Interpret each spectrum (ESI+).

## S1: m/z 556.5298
(264.2685,1000) C18H34N+,
(252.2658,197),
(311.3019,140),
(300.2885,124) C18H38NO2+,
(247.2425,106) C18H31+,
(282.2814,98),
(554.5621,92),
(265.2744,77),
(165.1647,69) C12H21+,
(82.0670,67),
(322.3506,67),
(537.5033,67),
(312.2981,63),
(264.3024,62),
(93.0662,60),
(298.3053,59),
(536.5864,59),
(366.3071,58),
(455.3802,58),
(97.0997,57),
(207.2152,57),
(295.2780,57)
Identity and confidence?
A weak lead: Cer 34:0;O3, C34H69NO4, [M+H]+. It comes off at 12.1 min.

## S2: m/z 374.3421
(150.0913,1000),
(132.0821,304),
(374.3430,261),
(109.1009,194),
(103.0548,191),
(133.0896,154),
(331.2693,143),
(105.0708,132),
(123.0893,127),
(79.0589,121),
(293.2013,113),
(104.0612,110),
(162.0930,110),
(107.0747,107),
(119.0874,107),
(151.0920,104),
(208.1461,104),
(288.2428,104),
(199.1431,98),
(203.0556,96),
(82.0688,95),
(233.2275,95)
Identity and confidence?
Tentative composition C25H44NO+. It comes off at 10.2 min.

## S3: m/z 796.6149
(184.0730,1000),
(794.6137,113),
(260.1653,100) C16H22NO2+,
(655.5649,62),
(185.0758,57),
(796.6185,42),
(231.2188,39),
(86.1004,36),
(508.5396,36),
(375.3206,35),
(653.5636,35),
(656.5656,34),
(659.5922,34),
(125.0008,31),
(259.8565,31),
(241.1435,31),
(409.3586,31),
(118.0701,30),
(510.5612,30),
(520.2228,30),
(204.1829,29),
(341.3112,29)
Identity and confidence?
Tentative composition C44H88NNaO7P+. Another ion of the same compound would help confirm this. It comes off at 10.2 min.

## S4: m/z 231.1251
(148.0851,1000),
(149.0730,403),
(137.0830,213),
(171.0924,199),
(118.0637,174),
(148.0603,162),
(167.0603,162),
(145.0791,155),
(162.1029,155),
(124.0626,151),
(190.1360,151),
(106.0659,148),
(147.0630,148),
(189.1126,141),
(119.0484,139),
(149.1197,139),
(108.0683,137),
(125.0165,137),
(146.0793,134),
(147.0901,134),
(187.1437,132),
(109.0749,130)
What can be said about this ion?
Tentative composition C12H15N4O+. The call may need more than this one scan. Some main peaks are unassigned, so the spectrum may be mixed. It comes off at 12.4 min.

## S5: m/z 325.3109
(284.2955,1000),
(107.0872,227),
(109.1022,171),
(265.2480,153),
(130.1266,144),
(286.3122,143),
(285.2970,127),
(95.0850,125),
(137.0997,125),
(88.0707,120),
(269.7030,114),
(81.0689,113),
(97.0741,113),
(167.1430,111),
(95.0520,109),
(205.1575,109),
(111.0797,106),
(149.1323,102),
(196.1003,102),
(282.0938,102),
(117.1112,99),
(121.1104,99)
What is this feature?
Small ions: 95.0850 C7H11+. No confident formula. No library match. It comes off at 9.2 min.

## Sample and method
Study organism: Pseudomonas aeruginosa group
Acquired on: maXis
Health: cystic fibrosis
Material: sputum culture in artificial CF medium
Setting: pH 8.5
Study: WinCF pH Experiments
Repository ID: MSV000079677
